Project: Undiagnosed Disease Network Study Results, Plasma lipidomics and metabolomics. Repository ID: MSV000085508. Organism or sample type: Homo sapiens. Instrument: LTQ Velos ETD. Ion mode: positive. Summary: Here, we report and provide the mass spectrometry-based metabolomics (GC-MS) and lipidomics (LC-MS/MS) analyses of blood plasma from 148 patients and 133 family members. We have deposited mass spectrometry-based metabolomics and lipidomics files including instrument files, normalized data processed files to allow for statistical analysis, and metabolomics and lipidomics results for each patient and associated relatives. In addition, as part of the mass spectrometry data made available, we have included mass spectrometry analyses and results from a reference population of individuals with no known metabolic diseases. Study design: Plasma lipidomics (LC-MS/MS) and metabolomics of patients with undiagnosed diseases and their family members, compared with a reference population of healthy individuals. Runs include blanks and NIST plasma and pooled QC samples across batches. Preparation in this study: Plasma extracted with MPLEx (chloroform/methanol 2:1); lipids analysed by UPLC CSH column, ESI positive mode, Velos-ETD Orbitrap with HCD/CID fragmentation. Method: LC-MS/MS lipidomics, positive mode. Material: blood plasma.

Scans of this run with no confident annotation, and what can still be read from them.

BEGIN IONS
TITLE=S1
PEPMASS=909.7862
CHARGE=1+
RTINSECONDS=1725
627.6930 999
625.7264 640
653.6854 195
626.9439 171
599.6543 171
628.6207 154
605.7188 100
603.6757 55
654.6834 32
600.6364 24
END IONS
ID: Ion formula C57H106NaO6+; adduct and structure open. This scan alone may not settle the call.

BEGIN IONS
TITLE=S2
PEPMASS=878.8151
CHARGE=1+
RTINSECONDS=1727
605.5846 999 C40H77O3+
577.6503 929
579.5482 899
861.8170 112
551.5627 46
578.4283 26
606.3163 22
END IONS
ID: Best ion formula, uncertain: C55H108NO6+. Estimated probability 0.86.

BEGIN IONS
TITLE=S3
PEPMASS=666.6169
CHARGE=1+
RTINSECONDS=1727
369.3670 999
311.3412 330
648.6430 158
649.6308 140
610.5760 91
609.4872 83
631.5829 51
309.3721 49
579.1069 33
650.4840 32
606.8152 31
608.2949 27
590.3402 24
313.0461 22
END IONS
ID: Best ion formula, uncertain: C45H80NO2+. This scan alone may not settle the call. Some main peaks are unassigned, so the spectrum may be mixed.

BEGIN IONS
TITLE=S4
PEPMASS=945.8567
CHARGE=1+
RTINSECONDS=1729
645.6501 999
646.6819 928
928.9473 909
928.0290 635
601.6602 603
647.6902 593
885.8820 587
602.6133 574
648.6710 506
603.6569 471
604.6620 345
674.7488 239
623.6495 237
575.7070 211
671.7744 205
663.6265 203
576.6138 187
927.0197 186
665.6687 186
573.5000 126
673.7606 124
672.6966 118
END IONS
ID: Best ion formula, uncertain: C59H113N2O6+. Another ion of the same compound would help confirm this.

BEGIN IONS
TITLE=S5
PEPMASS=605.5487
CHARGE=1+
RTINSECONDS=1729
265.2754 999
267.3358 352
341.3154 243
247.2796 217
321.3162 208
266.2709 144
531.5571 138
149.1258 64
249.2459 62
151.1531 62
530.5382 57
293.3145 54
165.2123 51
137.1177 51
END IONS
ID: Ion formula C39H73O4+; adduct and structure open. This scan alone may not settle the call.

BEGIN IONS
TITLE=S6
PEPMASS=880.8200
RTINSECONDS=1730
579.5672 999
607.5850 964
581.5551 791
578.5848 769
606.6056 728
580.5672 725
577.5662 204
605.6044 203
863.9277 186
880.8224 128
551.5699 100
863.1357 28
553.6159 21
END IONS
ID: Best ion formula, uncertain: C55H108NO6+. What was isolated is the M+2 isotope of that ion.

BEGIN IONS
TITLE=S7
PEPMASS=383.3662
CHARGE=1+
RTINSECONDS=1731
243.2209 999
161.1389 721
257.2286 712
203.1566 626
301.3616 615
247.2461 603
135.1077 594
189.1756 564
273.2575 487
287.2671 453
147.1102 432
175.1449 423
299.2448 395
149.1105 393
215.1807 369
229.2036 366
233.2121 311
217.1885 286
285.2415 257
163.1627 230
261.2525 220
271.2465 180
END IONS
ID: Ion formula C28H47+; adduct and structure open. This scan alone may not settle the call. Some main peaks are unassigned, so the spectrum may be mixed.

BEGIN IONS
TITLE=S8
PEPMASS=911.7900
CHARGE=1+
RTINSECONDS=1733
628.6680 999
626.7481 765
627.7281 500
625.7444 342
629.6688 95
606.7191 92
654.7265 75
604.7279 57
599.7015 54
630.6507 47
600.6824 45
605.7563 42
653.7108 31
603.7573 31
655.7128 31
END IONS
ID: Best ion formula, uncertain: C57H106NaO6+. What was isolated is the M+2 isotope of that ion.
